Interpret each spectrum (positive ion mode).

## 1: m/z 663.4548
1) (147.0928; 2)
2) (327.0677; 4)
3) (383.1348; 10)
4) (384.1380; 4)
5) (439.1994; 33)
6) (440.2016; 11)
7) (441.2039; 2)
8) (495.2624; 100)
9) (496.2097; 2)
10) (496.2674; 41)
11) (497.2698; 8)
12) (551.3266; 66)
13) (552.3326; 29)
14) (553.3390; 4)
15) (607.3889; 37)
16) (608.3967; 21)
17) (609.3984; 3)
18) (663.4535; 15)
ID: Ion formula C42H64O4P+; adduct and structure open. A better scan would help confirm this. Elutes at 8.4 min.

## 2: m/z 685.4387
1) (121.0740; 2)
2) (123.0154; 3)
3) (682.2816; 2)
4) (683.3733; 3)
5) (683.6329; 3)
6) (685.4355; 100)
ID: Ion formula C42H63NaO4P+; adduct and structure open. Another ion of the same compound would help confirm this. Elutes at 8.3 min.

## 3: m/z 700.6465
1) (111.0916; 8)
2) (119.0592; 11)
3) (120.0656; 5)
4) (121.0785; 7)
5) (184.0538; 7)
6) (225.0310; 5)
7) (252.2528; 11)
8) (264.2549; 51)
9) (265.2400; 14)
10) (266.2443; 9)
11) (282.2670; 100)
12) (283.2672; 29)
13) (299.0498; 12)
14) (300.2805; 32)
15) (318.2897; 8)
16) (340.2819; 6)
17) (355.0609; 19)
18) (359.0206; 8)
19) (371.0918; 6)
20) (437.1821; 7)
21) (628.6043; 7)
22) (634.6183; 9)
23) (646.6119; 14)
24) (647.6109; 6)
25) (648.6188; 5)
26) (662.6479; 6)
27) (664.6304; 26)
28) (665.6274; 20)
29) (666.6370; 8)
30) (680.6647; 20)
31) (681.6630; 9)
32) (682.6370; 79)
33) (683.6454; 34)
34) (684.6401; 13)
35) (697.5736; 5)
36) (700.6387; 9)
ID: Tentative composition C42H86NO6+. A better scan would help confirm this. Elutes at 7.3 min.

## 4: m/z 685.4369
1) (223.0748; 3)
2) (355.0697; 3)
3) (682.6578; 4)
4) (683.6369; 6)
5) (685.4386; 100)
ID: Ion formula C42H63NaO4P+; adduct and structure open. Another ion of the same compound would help confirm this. Elutes at 8.2 min.

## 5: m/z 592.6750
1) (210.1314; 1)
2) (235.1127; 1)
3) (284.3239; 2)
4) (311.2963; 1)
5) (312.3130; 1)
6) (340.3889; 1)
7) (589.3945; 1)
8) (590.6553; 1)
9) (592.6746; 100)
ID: Tentative composition C41H86N+. This spectrum alone may not be enough to confirm it. Elutes at 7.6 min.

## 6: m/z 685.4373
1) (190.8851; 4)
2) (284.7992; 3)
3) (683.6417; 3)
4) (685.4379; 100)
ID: Ion formula C42H63NaO4P+; adduct and structure open. Another ion of the same compound would help confirm this. Elutes at 7.2 min.

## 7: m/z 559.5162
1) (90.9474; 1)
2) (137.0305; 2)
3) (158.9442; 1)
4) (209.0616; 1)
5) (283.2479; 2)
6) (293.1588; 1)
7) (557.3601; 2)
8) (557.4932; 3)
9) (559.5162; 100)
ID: Reads as inorganic or metal-containing ion. A better scan would help confirm this. Elutes at 8.7 min.

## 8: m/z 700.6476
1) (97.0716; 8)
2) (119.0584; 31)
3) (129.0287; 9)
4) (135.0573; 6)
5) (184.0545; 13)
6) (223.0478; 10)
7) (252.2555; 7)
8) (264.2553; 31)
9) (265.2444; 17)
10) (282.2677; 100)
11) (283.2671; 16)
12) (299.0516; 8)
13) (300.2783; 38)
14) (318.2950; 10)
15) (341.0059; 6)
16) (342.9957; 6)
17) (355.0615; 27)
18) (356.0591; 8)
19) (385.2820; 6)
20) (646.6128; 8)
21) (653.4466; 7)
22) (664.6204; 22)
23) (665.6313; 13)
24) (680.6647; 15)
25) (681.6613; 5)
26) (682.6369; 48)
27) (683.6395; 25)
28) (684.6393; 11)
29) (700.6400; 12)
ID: Tentative composition C42H86NO6+. A better scan would help confirm this. Elutes at 7.2 min.

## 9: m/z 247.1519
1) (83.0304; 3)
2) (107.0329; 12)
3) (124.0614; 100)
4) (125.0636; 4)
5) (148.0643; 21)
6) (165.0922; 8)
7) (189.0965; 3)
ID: Not annotated. Elutes at 9.0 min.

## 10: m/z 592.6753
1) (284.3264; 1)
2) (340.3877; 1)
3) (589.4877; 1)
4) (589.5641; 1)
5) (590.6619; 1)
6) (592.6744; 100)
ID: Tentative composition C41H86N+. This spectrum alone may not be enough to confirm it. Elutes at 7.1 min.

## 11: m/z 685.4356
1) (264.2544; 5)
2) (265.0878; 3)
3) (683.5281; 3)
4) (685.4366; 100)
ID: Ion formula C42H63NaO4P+; adduct and structure open. Another ion of the same compound would help confirm this. Elutes at 7.2 min.

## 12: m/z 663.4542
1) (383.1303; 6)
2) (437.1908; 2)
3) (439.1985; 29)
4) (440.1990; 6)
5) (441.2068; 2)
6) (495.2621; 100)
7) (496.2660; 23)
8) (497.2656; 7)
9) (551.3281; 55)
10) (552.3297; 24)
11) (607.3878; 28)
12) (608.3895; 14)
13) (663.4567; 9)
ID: Ion formula C42H64O4P+; adduct and structure open. A better scan would help confirm this. Elutes at 8.4 min.

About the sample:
MS platform: impact HD
Study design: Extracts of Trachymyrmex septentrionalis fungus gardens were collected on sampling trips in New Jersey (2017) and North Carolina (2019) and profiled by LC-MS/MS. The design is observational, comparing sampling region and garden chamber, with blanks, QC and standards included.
Run type: blank
Title: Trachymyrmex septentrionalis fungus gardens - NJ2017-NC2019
